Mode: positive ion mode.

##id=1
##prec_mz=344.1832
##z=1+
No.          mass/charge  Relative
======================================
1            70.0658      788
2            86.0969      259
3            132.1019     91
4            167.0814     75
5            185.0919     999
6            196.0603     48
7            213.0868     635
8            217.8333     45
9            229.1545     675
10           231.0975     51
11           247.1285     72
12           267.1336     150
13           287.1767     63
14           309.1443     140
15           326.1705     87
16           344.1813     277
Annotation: [M+H]+ of C15H25N3O6; a weak lead is Asp-Pro-Ile, CCC(C)C(NC(=O)C1CCCN1C(=O)C(N)CC(=O)O)C(=O)O or something close to it. Confidence 0.52. Retention 6.0 min.
Candidates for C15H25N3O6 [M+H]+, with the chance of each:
  Asp-Pro-Ile, CCC(C)C(NC(=O)C1CCCN1C(=O)C(N)CC(=O)O)C(=O)O, p=0.24
  Asp-Pro-Leu, CC(C)CC(NC(=O)C1CCCN1C(=O)C(N)CC(=O)O)C(=O)O, p=0.16
  other, p=0.60
Peak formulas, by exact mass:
  70.0658: C4H8N+
  86.0969: C5H12N+
  132.1019: C6H14NO2+
  167.0814: C8H11N2O2+
  185.0919: C8H13N2O3+
  196.0603: C9H10NO4+
  213.0868: C9H13N2O4+
  229.1545: C11H21N2O3+
  231.0975: C9H15N2O5+
  247.1285: C10H19N2O5+
  267.1336: C13H19N2O4+
  309.1443: C15H21N2O5+
  326.1705: C15H24N3O5+
  344.1813: C15H26N3O6+ (precursor)

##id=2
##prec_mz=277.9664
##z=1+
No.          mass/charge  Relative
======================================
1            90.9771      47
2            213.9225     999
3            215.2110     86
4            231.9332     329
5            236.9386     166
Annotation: Likely inorganic or metal-containing ion. Confidence 0.80. Retention 6.0 min.

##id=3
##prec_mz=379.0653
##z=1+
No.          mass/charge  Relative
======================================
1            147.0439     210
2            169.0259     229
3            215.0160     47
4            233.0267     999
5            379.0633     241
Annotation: [M+Na]+ of C15H16O10; best candidate, uncertain: Coumaroyl + C6H9O8, O=C(C=Cc1ccc(O)cc1)OC(C(=O)O)C(O)C(O)C(O)C(=O)O. Confidence 0.65. Retention 6.1 min.
Candidates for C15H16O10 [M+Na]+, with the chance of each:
  Coumaroyl + C6H9O8, O=C(C=Cc1ccc(O)cc1)OC(C(=O)O)C(O)C(O)C(O)C(=O)O, p=0.65
  other, p=0.35
Peak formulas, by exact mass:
  147.0439: C9H7O2+
  169.0259: C9H6NaO2+
  215.0160: C6H8NaO7+
  233.0267: C6H10NaO8+
  379.0633: C15H16NaO10+ (precursor)

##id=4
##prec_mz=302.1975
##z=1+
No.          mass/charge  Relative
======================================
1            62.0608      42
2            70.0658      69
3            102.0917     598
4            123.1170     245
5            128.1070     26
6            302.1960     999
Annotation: [M+H]+ of C15H27NO5; best candidate, uncertain: CC1(C)CC(OC(=O)CCC(=O)O)CC(C)(C)N1CCO. Confidence 0.64. Retention 6.1 min.
Candidates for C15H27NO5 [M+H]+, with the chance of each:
  CC1(C)CC(OC(=O)CCC(=O)O)CC(C)(C)N1CCO, p=0.64
  CC1(C)CC(O)CC(C)(C)N1CCOC(=O)CCC(=O)O, p=0.05
  CCON1C(C)(C)CC(OC(=O)CCC(=O)O)CC1(C)C, p=0.04
  CC(O)N1C(C)(C)CC(OC(=O)CCC(=O)O)CC1(C)C, p=0.03
  other, p=0.24
Peak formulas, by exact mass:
  62.0608: C2H8NO+
  70.0658: C4H8N+
  102.0917: C5H12NO+
  123.1170: C9H15+
  128.1070: C7H14NO+
  302.1960: C15H28NO5+ (precursor)

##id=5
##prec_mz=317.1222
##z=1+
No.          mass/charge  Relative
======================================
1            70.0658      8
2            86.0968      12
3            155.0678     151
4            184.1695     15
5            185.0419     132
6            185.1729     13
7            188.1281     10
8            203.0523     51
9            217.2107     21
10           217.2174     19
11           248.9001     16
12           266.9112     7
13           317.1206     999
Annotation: C12H22NaO8+; most likely C12H22O8 as [M+Na]+. No structure assigned. This ion alone may not settle the call. Confidence 0.89. Retention 6.1 min.
Peak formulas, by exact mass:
  155.0678: C6H12NaO3+
  185.0419: C6H10NaO5+
  203.0523: C6H12NaO6+
  317.1206: C12H22NaO8+ (precursor)

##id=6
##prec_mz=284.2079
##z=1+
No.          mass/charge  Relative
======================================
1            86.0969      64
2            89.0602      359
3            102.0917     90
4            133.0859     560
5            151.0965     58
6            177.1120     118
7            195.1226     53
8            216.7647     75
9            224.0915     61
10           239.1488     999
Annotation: [M+NH4]+ of C12H26O6; best candidate, uncertain: 3,6,9,12,15-Pentaoxaheptadecan-1-ol, CCOCCOCCOCCOCCOCCO. Confidence 0.53. Retention 6.1 min.
Candidates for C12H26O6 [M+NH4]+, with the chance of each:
  3,6,9,12,15-Pentaoxaheptadecan-1-ol, CCOCCOCCOCCOCCOCCO, p=0.53
  other, p=0.47
Peak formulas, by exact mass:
  89.0602: C4H9O2+
  133.0859: C6H13O3+
  151.0965: C6H15O4+
  195.1226: C8H19O5+
  239.1488: C10H23O6+

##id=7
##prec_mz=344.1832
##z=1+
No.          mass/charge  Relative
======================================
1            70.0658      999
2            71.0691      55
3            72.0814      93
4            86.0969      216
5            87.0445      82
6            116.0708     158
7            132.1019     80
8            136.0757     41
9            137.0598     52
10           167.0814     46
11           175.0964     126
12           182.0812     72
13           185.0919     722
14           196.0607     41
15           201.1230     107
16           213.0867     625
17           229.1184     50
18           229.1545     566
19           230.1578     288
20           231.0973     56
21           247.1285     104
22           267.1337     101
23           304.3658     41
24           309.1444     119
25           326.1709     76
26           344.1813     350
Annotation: [M+H]+ of C15H25N3O6; a weak lead is Asp-Pro-Ile, CCC(C)C(NC(=O)C1CCCN1C(=O)C(N)CC(=O)O)C(=O)O or something close to it. Confidence 0.52. Retention 6.1 min.
Candidates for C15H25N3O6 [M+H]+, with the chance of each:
  Asp-Pro-Ile, CCC(C)C(NC(=O)C1CCCN1C(=O)C(N)CC(=O)O)C(=O)O, p=0.24
  Asp-Pro-Leu, CC(C)CC(NC(=O)C1CCCN1C(=O)C(N)CC(=O)O)C(=O)O, p=0.16
  other, p=0.60
Peak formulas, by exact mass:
  70.0658: C4H8N+
  72.0814: C4H10N+
  86.0969: C5H12N+
  87.0445: C4H7O2+
  116.0708: C5H10NO2+
  132.1019: C6H14NO2+
  136.0757: C8H10NO+
  137.0598: C8H9O2+
  167.0814: C8H11N2O2+
  175.0964: C8H15O4+
  182.0812: C9H12NO3+
  185.0919: C8H13N2O3+
  196.0607: C9H10NO4+
  201.1230: C9H17N2O3+
  213.0867: C9H13N2O4+
  229.1184: C10H17N2O4+
  229.1545: C11H21N2O3+
  231.0973: C9H15N2O5+
  247.1285: C10H19N2O5+
  267.1337: C13H19N2O4+
  309.1444: C15H21N2O5+
  326.1709: C15H24N3O5+
  344.1813: C15H26N3O6+ (precursor)

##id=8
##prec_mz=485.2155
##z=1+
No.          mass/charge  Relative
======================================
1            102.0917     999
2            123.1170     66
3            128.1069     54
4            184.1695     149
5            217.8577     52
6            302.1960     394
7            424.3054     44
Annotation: By mass alone: 123.1170 C9H15+, 102.0917 C5H12NO+. Retention 6.1 min.

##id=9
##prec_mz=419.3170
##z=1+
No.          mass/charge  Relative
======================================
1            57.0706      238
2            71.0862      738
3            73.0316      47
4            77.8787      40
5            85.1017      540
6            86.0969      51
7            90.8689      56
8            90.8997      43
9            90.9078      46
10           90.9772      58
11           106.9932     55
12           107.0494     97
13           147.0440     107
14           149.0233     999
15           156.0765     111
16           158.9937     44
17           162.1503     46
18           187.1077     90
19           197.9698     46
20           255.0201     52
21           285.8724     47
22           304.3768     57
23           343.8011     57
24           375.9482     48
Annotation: C26H43O4+; most likely C26H42O4 as [M+H]+. No structure assigned. Confidence 0.94. Retention 6.2 min.
Candidates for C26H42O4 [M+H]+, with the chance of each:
  Diisononyl phthalate, CC(C)CCCCCCOC(=O)c1ccccc1C(=O)OCCCCCCC(C)C, p=0.30
  Bis(3,5,5-trimethylhexyl) phthalate, CC(CCOC(=O)c1ccccc1C(=O)OCCC(C)CC(C)(C)C)CC(C)(C)C, p=0.05
  bis(2,4-dimethylheptyl) benzene-1,2-dicarboxylate, CCCC(C)CC(C)COC(=O)c1ccccc1C(=O)OCC(C)CC(C)CCC, p=0.03
  other, p=0.62
Peak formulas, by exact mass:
  57.0706: C4H9+
  71.0862: C5H11+
  85.1017: C6H13+
  107.0494: C7H7O+
  147.0440: C9H7O2+
  149.0233: C8H5O3+

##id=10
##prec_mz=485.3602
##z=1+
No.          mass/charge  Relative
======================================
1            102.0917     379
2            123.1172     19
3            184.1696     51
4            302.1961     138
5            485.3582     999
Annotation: Likely CC1(C)CC(OC(=O)CCC(=O)OC2CC(C)(C)N(CCO)C(C)(C)C2)CC(C)(C)N1CCO (C26H48N2O6, [M+H]+). Confidence 0.71. Retention 6.2 min.
Candidates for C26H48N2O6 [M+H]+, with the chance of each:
  CC1(C)CC(OC(=O)CCC(=O)OC2CC(C)(C)N(CCO)C(C)(C)C2)CC(C)(C)N1CCO, p=0.71
  CCON1C(C)(C)CC(OC(=O)CCC(=O)OC2CC(C)(C)N(OCC)C(C)(C)C2)CC1(C)C, p=0.04
  other, p=0.25
Peak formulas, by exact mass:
  102.0917: C5H12NO+
  123.1172: C9H15+
  184.1696: C11H22NO+
  302.1961: C15H28NO5+
  485.3582: C26H49N2O6+ (precursor)

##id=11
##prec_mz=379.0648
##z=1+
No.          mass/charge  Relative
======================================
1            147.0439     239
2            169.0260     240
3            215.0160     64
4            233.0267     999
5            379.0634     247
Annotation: [M+Na]+ of C15H16O10; best candidate, uncertain: Coumaroyl + C6H9O8, O=C(C=Cc1ccc(O)cc1)OC(C(=O)O)C(O)C(O)C(O)C(=O)O. Confidence 0.66. Retention 6.2 min.
Candidates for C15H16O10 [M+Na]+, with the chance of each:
  Coumaroyl + C6H9O8, O=C(C=Cc1ccc(O)cc1)OC(C(=O)O)C(O)C(O)C(O)C(=O)O, p=0.66
  other, p=0.34
Peak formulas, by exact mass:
  147.0439: C9H7O2+
  169.0260: C9H6NaO2+
  215.0160: C6H8NaO7+
  233.0267: C6H10NaO8+
  379.0634: C15H16NaO10+ (precursor)

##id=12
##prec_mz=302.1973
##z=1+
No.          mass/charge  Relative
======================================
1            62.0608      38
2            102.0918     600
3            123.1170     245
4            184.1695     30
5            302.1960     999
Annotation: [M+H]+ of C15H27NO5; best candidate, uncertain: CC1(C)CC(OC(=O)CCC(=O)O)CC(C)(C)N1CCO. Confidence 0.65. Retention 6.2 min.
Candidates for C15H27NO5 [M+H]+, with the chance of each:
  CC1(C)CC(OC(=O)CCC(=O)O)CC(C)(C)N1CCO, p=0.65
  CC1(C)CC(O)CC(C)(C)N1CCOC(=O)CCC(=O)O, p=0.05
  CCON1C(C)(C)CC(OC(=O)CCC(=O)O)CC1(C)C, p=0.04
  CC(O)N1C(C)(C)CC(OC(=O)CCC(=O)O)CC1(C)C, p=0.03
  other, p=0.23
Peak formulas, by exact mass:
  62.0608: C2H8NO+
  102.0918: C5H12NO+
  123.1170: C9H15+
  184.1695: C11H22NO+
  302.1960: C15H28NO5+ (precursor)

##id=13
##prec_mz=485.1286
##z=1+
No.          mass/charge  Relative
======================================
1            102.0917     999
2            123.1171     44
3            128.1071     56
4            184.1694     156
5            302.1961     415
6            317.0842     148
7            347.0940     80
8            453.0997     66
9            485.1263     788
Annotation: Tentative composition C19H26NaO13+. This ion alone may not settle the call. Retention 6.2 min.

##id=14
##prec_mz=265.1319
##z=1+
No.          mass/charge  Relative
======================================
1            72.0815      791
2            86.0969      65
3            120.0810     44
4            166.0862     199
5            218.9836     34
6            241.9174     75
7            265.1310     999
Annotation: By mass alone: 120.0810 C8H10N+, 86.0969 C5H12N+, 72.0815 C4H10N+. Candidate ion formulas, none certain: C10H22N2O4P+, score 0.38. Retention 6.3 min.

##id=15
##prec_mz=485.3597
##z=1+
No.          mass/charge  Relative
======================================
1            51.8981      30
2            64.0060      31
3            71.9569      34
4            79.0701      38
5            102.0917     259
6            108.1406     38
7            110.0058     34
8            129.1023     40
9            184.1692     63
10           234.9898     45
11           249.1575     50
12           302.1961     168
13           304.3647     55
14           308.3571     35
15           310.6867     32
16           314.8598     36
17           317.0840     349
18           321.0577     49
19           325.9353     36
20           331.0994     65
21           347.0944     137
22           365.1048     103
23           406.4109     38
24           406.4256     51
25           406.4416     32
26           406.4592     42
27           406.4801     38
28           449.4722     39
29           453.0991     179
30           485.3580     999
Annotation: The ion is C26H49N2O6+. This scan alone may not settle the call. Retention 6.3 min.

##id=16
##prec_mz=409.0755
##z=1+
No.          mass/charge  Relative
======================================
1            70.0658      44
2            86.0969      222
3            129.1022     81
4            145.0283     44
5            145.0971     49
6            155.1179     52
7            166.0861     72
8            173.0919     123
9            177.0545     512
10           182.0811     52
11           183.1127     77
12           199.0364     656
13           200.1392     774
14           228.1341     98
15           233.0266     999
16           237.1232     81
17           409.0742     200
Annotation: By mass alone: 173.0919 C7H13N2O3+, 86.0969 C5H12N+. Commonly read as 86.0969 (leucine or isoleucine immonium), though other structures fit. Candidate ion formulas, none certain: C12H18N4O10P+, score 0.44. Retention 6.4 min.

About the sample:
Organism: Euploea core
Acquired on: Q Exactive
Study design: Untargeted metabolomics of a gut segment (midgut, MG1) from the butterfly Euploea core.
Title: Euploeacore ECMG1gutsegment untargeted mzxml
Repository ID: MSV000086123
